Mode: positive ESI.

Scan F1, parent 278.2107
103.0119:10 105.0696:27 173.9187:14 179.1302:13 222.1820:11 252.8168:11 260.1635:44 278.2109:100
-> Composition C17H28NO2+; not identified further. A better scan would help confirm this. The spectrum may be mixed. It comes off at 2.7 min. Collision energy 35.

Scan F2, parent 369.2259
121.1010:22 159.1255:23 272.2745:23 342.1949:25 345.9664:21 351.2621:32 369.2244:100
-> Best ion formula, uncertain: C20H33O6+. A better scan would help confirm this. It comes off at 2.7 min. Collision energy 35.

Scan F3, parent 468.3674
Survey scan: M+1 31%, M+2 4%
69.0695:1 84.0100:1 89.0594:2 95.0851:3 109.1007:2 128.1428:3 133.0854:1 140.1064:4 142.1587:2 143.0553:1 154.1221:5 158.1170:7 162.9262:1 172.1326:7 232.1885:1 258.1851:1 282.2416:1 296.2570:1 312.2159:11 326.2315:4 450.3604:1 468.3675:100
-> Best ion formula, uncertain: C27H50NO5+. Confidence 0.81. It comes off at 2.7 min. Collision energy 35.
Fragment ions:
- 468.3675: precursor
- 326.2315: C18H32NO4+ loss of C9H18O
- 312.2159: C17H30NO4+ loss of C10H20O
- 296.2570: C18H34NO2+ loss of C9H16O3
- 282.2416: C17H32NO2+ loss of C10H18O3
- 172.1326: C9H18NO2+
- 158.1170: C8H16NO2+
- 154.1221: C9H16NO+
- 142.1587: C9H20N+
- 140.1064: C8H14NO+
- 128.1428: C8H18N+
- 109.1007: C8H13+
- 95.0851: C7H11+
- 69.0695: C5H9+

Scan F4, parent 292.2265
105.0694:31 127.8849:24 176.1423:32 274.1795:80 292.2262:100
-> Ion C18H30NO2+, likely [M+H]+ of C18H29NO2; structure open. It comes off at 2.7 min. Collision energy 35.

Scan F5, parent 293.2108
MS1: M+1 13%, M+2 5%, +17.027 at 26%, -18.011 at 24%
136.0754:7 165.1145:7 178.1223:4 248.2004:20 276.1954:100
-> Best ion formula, uncertain: C18H29O3+. Another ion of the same compound would help confirm this. Much of the strong signal is not assigned to this ion. It comes off at 2.6 min. Collision energy 35.

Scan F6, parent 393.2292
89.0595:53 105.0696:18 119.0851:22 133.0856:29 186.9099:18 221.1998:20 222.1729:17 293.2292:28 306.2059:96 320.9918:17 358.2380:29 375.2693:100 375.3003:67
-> Unknown. The spectrum may be mixed. It comes off at 2.7 min. Collision energy 35.

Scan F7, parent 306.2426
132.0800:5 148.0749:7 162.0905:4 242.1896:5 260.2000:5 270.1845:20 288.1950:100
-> Best ion formula, uncertain: C19H32NO2+. A better scan would help confirm this. It comes off at 2.7 min. Collision energy 35.

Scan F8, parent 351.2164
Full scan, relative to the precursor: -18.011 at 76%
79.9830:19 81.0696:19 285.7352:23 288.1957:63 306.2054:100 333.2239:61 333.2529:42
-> Composition C20H31O5+; not identified further. A better scan would help confirm this. It comes off at 2.7 min. Collision energy 35.

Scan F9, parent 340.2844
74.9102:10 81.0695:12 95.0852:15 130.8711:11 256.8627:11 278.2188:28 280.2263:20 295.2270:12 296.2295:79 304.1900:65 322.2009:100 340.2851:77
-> Best ion formula, uncertain: C20H38NO3+. A better scan would help confirm this. Much of the strong signal is not assigned to this ion. The spectrum may be mixed. It comes off at 2.7 min. Collision energy 35.

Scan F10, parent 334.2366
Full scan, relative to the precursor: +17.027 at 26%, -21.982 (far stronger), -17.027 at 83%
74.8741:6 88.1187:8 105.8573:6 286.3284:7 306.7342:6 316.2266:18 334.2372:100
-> Best ion formula, uncertain: C20H32NO3+. It comes off at 2.7 min. Collision energy 35.

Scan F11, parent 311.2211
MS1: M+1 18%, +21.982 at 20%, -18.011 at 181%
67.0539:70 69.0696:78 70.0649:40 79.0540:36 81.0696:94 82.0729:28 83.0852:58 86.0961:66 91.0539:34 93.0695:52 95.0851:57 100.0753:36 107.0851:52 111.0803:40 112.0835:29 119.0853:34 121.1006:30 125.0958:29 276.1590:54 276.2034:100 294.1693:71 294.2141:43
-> No annotation. It comes off at 2.6 min. Collision energy 35.

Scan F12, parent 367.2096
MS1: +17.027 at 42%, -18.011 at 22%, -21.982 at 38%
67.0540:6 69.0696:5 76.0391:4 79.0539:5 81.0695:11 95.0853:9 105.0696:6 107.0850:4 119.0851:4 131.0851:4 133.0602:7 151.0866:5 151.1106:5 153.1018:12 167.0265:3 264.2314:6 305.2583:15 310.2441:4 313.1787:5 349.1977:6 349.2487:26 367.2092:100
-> Best ion formula, uncertain: C18H32NaO6+. Another ion of the same compound would help confirm this. It comes off at 2.6 min. Collision energy 35.

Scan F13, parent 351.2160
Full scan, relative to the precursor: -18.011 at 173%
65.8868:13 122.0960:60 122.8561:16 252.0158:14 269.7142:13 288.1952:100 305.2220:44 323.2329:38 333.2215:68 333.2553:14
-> Best ion formula, uncertain: C20H31O5+. A better scan would help confirm this. It comes off at 2.7 min. Collision energy 35.

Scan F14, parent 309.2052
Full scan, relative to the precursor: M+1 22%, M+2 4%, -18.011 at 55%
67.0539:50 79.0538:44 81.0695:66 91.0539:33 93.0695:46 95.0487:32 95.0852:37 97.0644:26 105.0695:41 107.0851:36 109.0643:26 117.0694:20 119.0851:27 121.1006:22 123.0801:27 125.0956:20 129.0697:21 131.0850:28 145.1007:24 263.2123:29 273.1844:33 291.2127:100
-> Composition C18H29O4+; not identified further. Confidence 1.00. It comes off at 2.6 min. Collision energy 35.
Fragment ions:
- 273.1844: C18H25O2+ loss of 2 H2O
- 145.1007: C11H13+ loss of C7H16O4
- 131.0850: C10H11+ loss of C8H18O4
- 129.0697: C10H9+ loss of C8H20O4
- 125.0956: C8H13O+ loss of C10H16O3
- 123.0801: C8H11O+ loss of C10H18O3
- 121.1006: C9H13+ loss of C9H16O4
- 119.0851: C9H11+ loss of C9H18O4
- 117.0694: C9H9+ loss of C9H20O4
- 109.0643: C7H9O+
- 107.0851: C8H11+
- 105.0695: C8H9+
- 97.0644: C6H9O+
- 95.0852: C7H11+
- 95.0487: C6H7O+
- 93.0695: C7H9+
- 91.0539: C7H7+
- 81.0695: C6H9+
- 79.0538: C6H7+
- 67.0539: C5H7+

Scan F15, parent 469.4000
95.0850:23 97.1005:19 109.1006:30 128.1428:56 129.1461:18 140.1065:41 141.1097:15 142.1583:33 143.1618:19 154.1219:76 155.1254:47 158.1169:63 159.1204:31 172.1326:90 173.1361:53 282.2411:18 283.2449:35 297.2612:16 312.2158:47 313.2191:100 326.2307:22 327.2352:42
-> No annotation. The spectrum may be mixed. It comes off at 2.7 min. Collision energy 35.

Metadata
Organism: Homo sapiens
Acquired on: Obitrap ID-X Tribrid
Run details: time: 872 days post-mortem; clinical group: deceased body donor; method: HILIC, positive ESI, metabolomics; decomposition stage: Skeletonised; material: tibial bone
Dataset: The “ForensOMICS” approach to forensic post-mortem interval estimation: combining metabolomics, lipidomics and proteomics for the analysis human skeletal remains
